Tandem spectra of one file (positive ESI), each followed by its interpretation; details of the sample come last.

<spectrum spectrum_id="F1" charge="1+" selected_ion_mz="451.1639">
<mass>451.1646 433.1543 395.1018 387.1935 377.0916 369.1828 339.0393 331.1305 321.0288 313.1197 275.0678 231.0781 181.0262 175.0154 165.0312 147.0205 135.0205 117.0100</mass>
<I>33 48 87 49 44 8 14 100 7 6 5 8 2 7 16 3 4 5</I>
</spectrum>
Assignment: Neutral losses: H2O to 433.1543, C4H8 to 395.1018. Formula candidates: C19H33O8P2+ 0.76; C24H29NaO5P+ 0.08. Top candidate: [M+H]+ of C19H32O8P2. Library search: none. Retention time: 247 s.

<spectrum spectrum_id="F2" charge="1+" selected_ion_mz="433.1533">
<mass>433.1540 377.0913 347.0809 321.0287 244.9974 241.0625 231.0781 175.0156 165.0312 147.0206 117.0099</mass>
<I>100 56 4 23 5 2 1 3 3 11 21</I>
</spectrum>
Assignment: Neutral losses: C4H8 to 377.0913. Ion formula probably C19H31O7P2+. Retention time: 248 s.
Structure candidates for C19H30O7P2 [M+H]+, most likely first: CC(C)(C)c1ccc(OP2(=O)OCC3(COP(=O)(O)C3)CO2)c(C(C)(C)C)c1 (in silico) (16%) | not listed (84%)

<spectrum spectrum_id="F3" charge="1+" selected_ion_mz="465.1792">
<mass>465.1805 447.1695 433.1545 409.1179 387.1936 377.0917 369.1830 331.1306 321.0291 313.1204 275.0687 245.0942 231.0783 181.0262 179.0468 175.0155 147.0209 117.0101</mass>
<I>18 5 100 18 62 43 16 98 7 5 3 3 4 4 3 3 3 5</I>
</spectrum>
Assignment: Neutral losses: CH4O to 433.1545, C4H8 to 409.1179. Formula candidates: C20H35O8P2+ 0.81. Top candidate: [M+H]+ of C20H34O8P2. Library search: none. Retention time: 249 s.

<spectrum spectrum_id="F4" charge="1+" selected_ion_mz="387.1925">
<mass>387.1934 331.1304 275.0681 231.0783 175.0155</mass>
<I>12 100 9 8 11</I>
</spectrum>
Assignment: Neutral losses: C4H8 to 331.1304. Formula candidates: C19H32O6P+ 0.59; C24H28NaO3+ 0.09. Top candidate: [M+H]+ of C19H31O6P. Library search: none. Retention time: 250 s.

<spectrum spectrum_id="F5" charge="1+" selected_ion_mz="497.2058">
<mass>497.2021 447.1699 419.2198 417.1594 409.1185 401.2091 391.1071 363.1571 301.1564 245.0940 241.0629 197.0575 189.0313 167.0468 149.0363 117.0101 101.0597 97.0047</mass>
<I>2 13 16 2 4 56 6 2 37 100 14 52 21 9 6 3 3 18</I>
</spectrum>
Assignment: Ion formula probably C21H39O9P2+. Retention time: 253 s.

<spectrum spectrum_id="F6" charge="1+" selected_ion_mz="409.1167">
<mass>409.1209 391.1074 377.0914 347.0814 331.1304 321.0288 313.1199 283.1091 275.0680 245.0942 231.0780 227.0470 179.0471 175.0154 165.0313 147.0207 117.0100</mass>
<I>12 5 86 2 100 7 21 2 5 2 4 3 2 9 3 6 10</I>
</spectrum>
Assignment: Reads as metal adduct ion. Retention time: 254 s.

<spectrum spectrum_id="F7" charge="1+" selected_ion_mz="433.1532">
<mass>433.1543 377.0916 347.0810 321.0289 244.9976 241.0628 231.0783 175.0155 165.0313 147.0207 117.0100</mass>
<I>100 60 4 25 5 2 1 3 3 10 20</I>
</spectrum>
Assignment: Neutral losses: C4H8 to 377.0916. Ion formula probably C19H31O7P2+. Retention time: 255 s.
Structure candidates for C19H30O7P2 [M+H]+, most likely first: CC(C)(C)c1ccc(OP2(=O)OCC3(COP(=O)(O)C3)CO2)c(C(C)(C)C)c1 (in silico) (16%) | not listed (84%)

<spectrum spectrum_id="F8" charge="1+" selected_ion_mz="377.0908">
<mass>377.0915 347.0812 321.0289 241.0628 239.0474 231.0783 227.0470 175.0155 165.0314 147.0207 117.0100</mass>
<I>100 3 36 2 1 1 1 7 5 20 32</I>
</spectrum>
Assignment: Likely calcium adduct ion: CaC17H21O7+. Retention time: 259 s.

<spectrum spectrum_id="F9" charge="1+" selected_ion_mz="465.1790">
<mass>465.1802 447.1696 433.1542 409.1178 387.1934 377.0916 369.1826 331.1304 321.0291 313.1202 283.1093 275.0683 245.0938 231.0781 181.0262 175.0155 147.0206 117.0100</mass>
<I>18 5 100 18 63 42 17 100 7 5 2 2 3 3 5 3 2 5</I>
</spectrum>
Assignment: Neutral losses: CH4O to 433.1542, C4H8 to 409.1178. Formula candidates: C20H35O8P2+ 0.81. Top candidate: [M+H]+ of C20H34O8P2. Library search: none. Retention time: 261 s.

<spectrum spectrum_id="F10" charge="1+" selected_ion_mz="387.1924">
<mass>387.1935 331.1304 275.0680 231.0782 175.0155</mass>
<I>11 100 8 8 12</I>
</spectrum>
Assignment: Neutral losses: C4H8 to 331.1304. Formula candidates: C19H32O6P+ 0.62; C24H28NaO3+ 0.11. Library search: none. Retention time: 262 s.

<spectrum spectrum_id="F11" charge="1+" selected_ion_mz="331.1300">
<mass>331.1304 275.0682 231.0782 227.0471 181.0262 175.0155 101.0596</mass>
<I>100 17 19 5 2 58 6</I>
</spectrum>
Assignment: Neutral losses: C4H8 to 275.0682. Ion formula probably C15H24O6P+. Retention time: 268 s.
Structure candidates for C15H23O6P [M+H]+, most likely first: CCCCOP(=O)(OCC1(CO)COC1)Oc1ccccc1 (in silico) (15%) | not listed (85%)

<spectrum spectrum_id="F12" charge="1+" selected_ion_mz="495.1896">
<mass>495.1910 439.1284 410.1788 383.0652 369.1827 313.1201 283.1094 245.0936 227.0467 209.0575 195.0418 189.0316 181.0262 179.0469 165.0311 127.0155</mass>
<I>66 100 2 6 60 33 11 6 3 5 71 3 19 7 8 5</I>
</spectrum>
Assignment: Neutral losses: C4H8 to 439.1284. Formula candidates: C21H37O9P2+ 0.86. Top candidate: [M+H]+ of C21H36O9P2. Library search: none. Retention time: 277 s.

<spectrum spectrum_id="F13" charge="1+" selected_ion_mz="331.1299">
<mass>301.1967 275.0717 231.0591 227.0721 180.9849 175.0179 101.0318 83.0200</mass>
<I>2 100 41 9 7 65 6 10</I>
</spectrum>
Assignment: Ion formula probably C18H15N6O+. Possibly formed in the source. Much of the strong signal is not assigned to this ion. Retention time: 279 s.

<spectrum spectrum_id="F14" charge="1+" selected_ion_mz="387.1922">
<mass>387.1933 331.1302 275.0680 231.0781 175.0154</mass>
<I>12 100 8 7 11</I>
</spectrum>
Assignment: Neutral losses: C4H8 to 331.1302. Ion formula probably C22H23N6O+. Possibly formed in the source. Retention time: 281 s.

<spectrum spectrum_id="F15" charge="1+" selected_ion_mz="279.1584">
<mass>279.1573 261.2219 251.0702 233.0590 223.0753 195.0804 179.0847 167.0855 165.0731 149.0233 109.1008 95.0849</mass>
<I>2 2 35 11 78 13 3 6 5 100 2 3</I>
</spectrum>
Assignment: C16H23O4+; most likely C16H22O4 as [M+H]+. No structure assigned. Retention time: 282 s.

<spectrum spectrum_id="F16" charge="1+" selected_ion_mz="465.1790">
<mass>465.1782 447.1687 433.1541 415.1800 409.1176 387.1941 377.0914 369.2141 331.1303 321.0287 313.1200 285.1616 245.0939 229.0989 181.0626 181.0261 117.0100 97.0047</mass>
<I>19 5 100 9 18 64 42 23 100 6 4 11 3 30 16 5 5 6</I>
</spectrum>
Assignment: Neutral losses: CH4O to 433.1541, C4H8 to 409.1176. Formula candidates: C20H35O8P2+ 0.83. Top candidate: [M+H]+ of C20H34O8P2. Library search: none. Retention time: 282 s.

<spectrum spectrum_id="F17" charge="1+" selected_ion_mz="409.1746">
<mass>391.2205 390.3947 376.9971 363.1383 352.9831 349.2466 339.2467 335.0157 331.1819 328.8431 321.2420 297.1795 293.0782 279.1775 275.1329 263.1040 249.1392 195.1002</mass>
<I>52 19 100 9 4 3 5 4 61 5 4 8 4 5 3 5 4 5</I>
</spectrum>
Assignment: Ion formula probably C23H25N2O5+. A better scan would help confirm this. Retention time: 285 s.

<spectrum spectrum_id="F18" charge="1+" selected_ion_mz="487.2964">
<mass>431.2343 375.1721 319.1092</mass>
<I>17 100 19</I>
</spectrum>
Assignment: Neutral losses: C4H8 to 431.2343. [M+H]+ of C29H43O4P; best candidate, uncertain: CC(C)(C)c1cc2c(c(C(C)(C)C)c1)OP(=O)(O)Oc1c(cc(C(C)(C)C)cc1C(C)(C)C)C2. Likely class: Organic phosphoric acids and derivatives. Retention time: 291 s.
Structure candidates for C29H43O4P [M+H]+, most likely first: CC(C)(C)c1cc2c(c(C(C)(C)C)c1)OP(=O)(O)Oc1c(cc(C(C)(C)C)cc1C(C)(C)C)C2 (53%) | CC(C)(C)c1ccc2c(C(C)(C)C)c1Cc1c(C(C)(C)C)ccc(c1C(C)(C)C)OP(=O)(O)O2 (4%) | COP1(=O)Oc2c(cc(C(C)(C)C)cc2C(C)(C)C)-c2cc(C(C)(C)C)cc(C(C)(C)C)c2O1 (4%) | CC(C)(C)c1cc2c(c(C(C)(C)C)c1)Cc1c(cc(C(C)(C)C)cc1C(C)(C)C)OP(=O)(O)O2 (4%) | not listed (35%)

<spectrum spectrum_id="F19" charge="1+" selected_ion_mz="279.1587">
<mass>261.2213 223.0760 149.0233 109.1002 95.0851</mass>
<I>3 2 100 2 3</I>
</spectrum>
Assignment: [M+H]+ of C16H22O4; a weak lead is Dibutyl phthalate, CCCCOC(=O)c1ccccc1C(=O)OCCCC or something close to it. Likely class: Benzene and substituted derivatives. Retention time: 292 s.
Structure candidates for C16H22O4 [M+H]+, most likely first: Dibutyl phthalate, CCCCOC(=O)c1ccccc1C(=O)OCCCC (52%) | Diisobutyl phthalate, CC(C)COC(=O)c1ccccc1C(=O)OCC(C)C (7%) | MEHP, CCCCC(CC)COC(=O)c1ccccc1C(=O)O (5%) | not listed (36%)

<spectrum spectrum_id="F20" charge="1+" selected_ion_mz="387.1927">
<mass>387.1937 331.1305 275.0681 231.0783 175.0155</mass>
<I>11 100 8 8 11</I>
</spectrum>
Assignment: Neutral losses: C4H8 to 331.1305. Formula candidates: C19H32O6P+ 0.37. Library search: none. Retention time: 293 s.

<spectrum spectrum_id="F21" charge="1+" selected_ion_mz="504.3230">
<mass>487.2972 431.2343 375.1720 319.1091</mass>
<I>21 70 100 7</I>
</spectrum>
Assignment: Neutral losses: NH3 to 487.2972. Ion formula probably C29H47NO4P+. Retention time: 301 s.
Structure candidates for C29H43O4P [M+NH4]+, most likely first: CC(C)(C)c1cc2c(c(C(C)(C)C)c1)OP(=O)(O)Oc1c(cc(C(C)(C)C)cc1C(C)(C)C)C2 (47%) | not listed (53%)

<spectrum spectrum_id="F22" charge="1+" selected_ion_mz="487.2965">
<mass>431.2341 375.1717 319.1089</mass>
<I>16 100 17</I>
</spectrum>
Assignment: Neutral losses: C4H8 to 431.2341. [M+H]+ of C29H43O4P; best candidate, uncertain: CC(C)(C)c1cc2c(c(C(C)(C)C)c1)OP(=O)(O)Oc1c(cc(C(C)(C)C)cc1C(C)(C)C)C2. Likely class: Organic phosphoric acids and derivatives. Retention time: 301 s.
Structure candidates for C29H43O4P [M+H]+, most likely first: CC(C)(C)c1cc2c(c(C(C)(C)C)c1)OP(=O)(O)Oc1c(cc(C(C)(C)C)cc1C(C)(C)C)C2 (53%) | CC(C)(C)c1ccc2c(C(C)(C)C)c1Cc1c(C(C)(C)C)ccc(c1C(C)(C)C)OP(=O)(O)O2 (4%) | COP1(=O)Oc2c(cc(C(C)(C)C)cc2C(C)(C)C)-c2cc(C(C)(C)C)cc(C(C)(C)C)c2O1 (4%) | CC(C)(C)c1cc2c(c(C(C)(C)C)c1)Cc1c(cc(C(C)(C)C)cc1C(C)(C)C)OP(=O)(O)O2 (4%) | not listed (35%)

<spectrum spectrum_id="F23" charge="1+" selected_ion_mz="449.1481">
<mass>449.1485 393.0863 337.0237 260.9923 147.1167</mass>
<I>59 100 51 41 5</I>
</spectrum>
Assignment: Neutral losses: C4H8 to 393.0863. By mass alone: 147.1167 C11H15+. No formula scored well. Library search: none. Retention time: 306 s.

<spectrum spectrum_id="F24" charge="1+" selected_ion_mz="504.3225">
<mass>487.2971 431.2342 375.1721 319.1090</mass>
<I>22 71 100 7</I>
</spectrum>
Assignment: Neutral losses: NH3 to 487.2971. Ion formula probably C29H47NO4P+. Retention time: 309 s.
Structure candidates for C29H43O4P [M+NH4]+, most likely first: CC(C)(C)c1cc2c(c(C(C)(C)C)c1)OP(=O)(O)Oc1c(cc(C(C)(C)C)cc1C(C)(C)C)C2 (47%) | not listed (53%)

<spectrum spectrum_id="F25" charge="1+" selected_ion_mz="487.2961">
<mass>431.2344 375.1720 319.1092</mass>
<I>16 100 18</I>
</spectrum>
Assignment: Neutral losses: C4H8 to 431.2344. [M+H]+ of C29H43O4P; best candidate, uncertain: CC(C)(C)c1cc2c(c(C(C)(C)C)c1)OP(=O)(O)Oc1c(cc(C(C)(C)C)cc1C(C)(C)C)C2. Likely class: Organic phosphoric acids and derivatives. Retention time: 310 s.
Structure candidates for C29H43O4P [M+H]+, most likely first: CC(C)(C)c1cc2c(c(C(C)(C)C)c1)OP(=O)(O)Oc1c(cc(C(C)(C)C)cc1C(C)(C)C)C2 (54%) | CC(C)(C)c1ccc2c(C(C)(C)C)c1Cc1c(C(C)(C)C)ccc(c1C(C)(C)C)OP(=O)(O)O2 (4%) | COP1(=O)Oc2c(cc(C(C)(C)C)cc2C(C)(C)C)-c2cc(C(C)(C)C)cc(C(C)(C)C)c2O1 (4%) | CC(C)(C)c1cc2c(c(C(C)(C)C)c1)Cc1c(cc(C(C)(C)C)cc1C(C)(C)C)OP(=O)(O)O2 (4%) | not listed (34%)

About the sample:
Organism or sample type: Homo sapiens
Acquired on: LTQ Velos ETD
Study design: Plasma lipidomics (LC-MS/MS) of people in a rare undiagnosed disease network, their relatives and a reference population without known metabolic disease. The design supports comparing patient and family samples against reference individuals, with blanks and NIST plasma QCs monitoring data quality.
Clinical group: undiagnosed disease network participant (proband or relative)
Method: LC-MS/MS lipidomics positive mode
Material: blood plasma
Title: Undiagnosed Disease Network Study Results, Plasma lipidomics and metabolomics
